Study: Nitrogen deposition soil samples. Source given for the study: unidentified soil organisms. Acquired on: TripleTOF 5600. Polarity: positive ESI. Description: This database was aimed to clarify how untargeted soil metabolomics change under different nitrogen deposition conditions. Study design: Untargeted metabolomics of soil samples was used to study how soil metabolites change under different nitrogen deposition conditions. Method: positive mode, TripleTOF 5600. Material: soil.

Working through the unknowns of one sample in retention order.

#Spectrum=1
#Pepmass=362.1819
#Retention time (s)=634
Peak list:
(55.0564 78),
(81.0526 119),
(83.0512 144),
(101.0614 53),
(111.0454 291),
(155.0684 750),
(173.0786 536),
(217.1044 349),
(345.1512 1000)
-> Fragments with one fitting formula: 111.0454 C6H7O2+, 101.0614 C5H9O2+. No confident formula. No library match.

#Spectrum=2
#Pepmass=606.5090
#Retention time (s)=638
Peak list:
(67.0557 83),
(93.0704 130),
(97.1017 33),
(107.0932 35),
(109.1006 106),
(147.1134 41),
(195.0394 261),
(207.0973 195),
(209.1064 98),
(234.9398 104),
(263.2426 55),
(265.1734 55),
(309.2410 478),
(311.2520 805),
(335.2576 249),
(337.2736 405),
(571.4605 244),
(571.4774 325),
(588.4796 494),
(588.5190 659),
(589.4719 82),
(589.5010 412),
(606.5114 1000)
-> The ion is C37H68NO5+.

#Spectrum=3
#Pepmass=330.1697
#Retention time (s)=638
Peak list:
(77.0403 78),
(79.0548 156) [C6H7+],
(91.0554 263) [C7H7+],
(103.0552 130) [C8H7+],
(105.0704 1000) [C8H9+],
(107.0501 490) [C7H7O+],
(115.0550 119) [C9H7+],
(117.0692 75) [C9H9+],
(119.0518 44),
(119.0889 65),
(121.0659 376) [C8H9O+],
(128.0646 45),
(131.0491 109) [C9H7O+ (C10H17NO3 lost)],
(131.0607 51),
(131.0880 175),
(133.0660 960) [C9H9O+ (C10H15NO3 lost)],
(144.0584 88),
(145.0658 198) [C10H9O+ (C9H15NO3 lost)],
(147.0823 116),
(159.0813 197) [C11H11O+ (C8H13NO3 lost)],
(163.0759 599) [C10H11O2+ (C9H13NO2 lost)],
(171.0832 122),
(177.0868 62),
(189.0891 265),
(207.1067 45),
(219.0766 79),
(330.1693 166) [C19H24NO4+ (precursor)]
-> Tentatively c1cc(OCC2CO2)ccc1Cc1ccc(OCC2CO2)cc1 or a related isomer (C19H20O4, [M+NH4]+). Class: Benzene and substituted derivatives. Confidence 0.56.
Ranked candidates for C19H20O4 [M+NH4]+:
  c1cc(OCC2CO2)ccc1Cc1ccc(OCC2CO2)cc1, p=0.30
  c1ccc(OCC2CO2)c(Cc2ccccc2OCC2CO2)c1, p=0.12
  c1ccc(OCC2CO2)c(Cc2ccc(OCC3CO3)cc2)c1, p=0.07
  none of these, p=0.51

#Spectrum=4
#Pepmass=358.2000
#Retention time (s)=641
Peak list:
(46.0677 284),
(80.0508 1000) [C5H6N+],
(149.0291 157),
(341.0948 416)
-> Best ion formula, uncertain: C21H28NO4+. Confidence 0.62.

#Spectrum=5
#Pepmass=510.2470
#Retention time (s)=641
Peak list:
(91.0546 129) [C7H7+],
(105.0696 161) [C8H9+],
(107.0489 416) [C7H7O+],
(107.0611 70),
(119.0897 98),
(121.0677 223),
(131.0521 116),
(133.0645 490) [C9H9O+],
(145.0640 283) [C10H9O+],
(147.0794 178) [C10H11O+],
(151.1523 55),
(159.0860 128),
(163.0754 1000) [C10H11O2+],
(173.1014 89),
(181.0874 212) [C10H13O3+],
(183.0781 61),
(189.0894 186) [C12H13O2+],
(193.0796 47),
(207.1024 194) [C12H15O3+],
(230.2484 68),
(237.0980 104) [C9H17O7+],
(238.2510 261),
(239.1082 209) [C16H15O2+],
(250.2551 285),
(252.2737 143),
(264.2660 220),
(269.1317 148) [C21H17+],
(285.1117 152) [C17H17O4+],
(307.1509 158),
(325.1381 81),
(325.1475 303),
(343.1601 415),
(492.4794 624)
-> Best ion formula, uncertain: C29H36NO7+. This ion alone may not settle the call. Confidence 0.84.

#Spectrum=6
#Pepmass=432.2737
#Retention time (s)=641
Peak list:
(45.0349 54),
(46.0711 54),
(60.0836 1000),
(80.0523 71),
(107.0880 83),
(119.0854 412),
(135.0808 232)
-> Best ion formula, uncertain: C25H38NO5+. This ion alone may not settle the call.

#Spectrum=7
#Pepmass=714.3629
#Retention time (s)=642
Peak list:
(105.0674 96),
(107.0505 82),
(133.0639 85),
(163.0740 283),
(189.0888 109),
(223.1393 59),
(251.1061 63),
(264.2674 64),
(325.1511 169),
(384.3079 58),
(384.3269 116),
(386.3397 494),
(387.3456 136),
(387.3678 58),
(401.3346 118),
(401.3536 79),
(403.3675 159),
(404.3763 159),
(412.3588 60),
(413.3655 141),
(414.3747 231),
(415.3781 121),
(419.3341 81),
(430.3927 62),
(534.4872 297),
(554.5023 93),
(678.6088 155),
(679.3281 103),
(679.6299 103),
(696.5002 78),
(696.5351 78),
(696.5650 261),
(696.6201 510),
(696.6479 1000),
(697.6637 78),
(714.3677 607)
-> Losses from the precursor: H2O + NH3 to 679.3281. No confident formula. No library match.

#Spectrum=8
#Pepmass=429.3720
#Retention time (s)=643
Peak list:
(117.1017 229),
(165.0922 1000) [C10H13O2+],
(177.0847 225),
(191.1054 493) [C12H15O2+],
(219.1400 125) [C14H19O2+]
-> The ion is C29H49O2+. Class: Prenol lipids. This scan alone may not settle the call. Confidence 0.93.
Ranked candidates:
  Cc1c(C)c2c(c(C)c1O)CCC(C)(C=CCC(C)CCCC(C)CCCC(C)C)O2 as [M+H]+, p=0.13
  Cc1c(C)c2c(c(C)c1O)CCC(C)(CCCC(C)CCCC(C)CCCC(C)(C)O)O2 as [M+H-H2O]+, p=0.05
  Cc1c(C)c2c(c(C)c1O)CCC(C)(CCCC(C)CC(O)CC(C)CCCC(C)C)O2 as [M+H-H2O]+, p=0.03
  none of these, p=0.79
